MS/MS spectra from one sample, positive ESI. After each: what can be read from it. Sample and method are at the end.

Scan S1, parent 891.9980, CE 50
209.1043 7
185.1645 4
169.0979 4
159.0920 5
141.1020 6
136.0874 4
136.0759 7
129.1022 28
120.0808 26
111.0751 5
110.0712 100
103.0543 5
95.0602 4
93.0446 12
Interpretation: Small ions: 141.1020 C7H13N2O+, 136.0759 C8H10NO+, 129.1022 C6H13N2O+, 120.0808 C8H10N+, 110.0712 C5H8N3+, 103.0543 C8H7+, 93.0446 C5H5N2+. Possible markers: 120.0808 (phenylalanine immonium), 110.0712 (histidine immonium). No formula scored well. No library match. The spectrum may be mixed. RT 16.7 min.

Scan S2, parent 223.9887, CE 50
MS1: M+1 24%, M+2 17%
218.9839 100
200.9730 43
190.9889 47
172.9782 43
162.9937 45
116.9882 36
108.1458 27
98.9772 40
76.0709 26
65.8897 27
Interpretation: Likely inorganic or metal-containing ion. This scan alone may not settle the call. RT 16.7 min.

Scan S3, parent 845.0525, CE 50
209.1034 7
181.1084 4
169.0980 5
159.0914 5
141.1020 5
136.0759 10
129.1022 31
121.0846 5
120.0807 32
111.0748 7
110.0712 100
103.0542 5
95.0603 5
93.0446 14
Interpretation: Small ions: 141.1020 C7H13N2O+, 136.0759 C8H10NO+, 129.1022 C6H13N2O+, 120.0807 C8H10N+, 110.0712 C5H8N3+, 95.0603 C5H7N2+, 93.0446 C5H5N2+. Possible markers: 120.0807 (phenylalanine immonium), 110.0712 (histidine immonium). No formula scored well. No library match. The spectrum may be mixed. RT 16.7 min.

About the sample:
Source: Homo sapiens (uninfected)
MS platform: Thermo Orbitrap Exploris 240
Health: uninfected
Treatment: vehicle (DMSO)
Time: 12 h
Material: red blood cells
Sample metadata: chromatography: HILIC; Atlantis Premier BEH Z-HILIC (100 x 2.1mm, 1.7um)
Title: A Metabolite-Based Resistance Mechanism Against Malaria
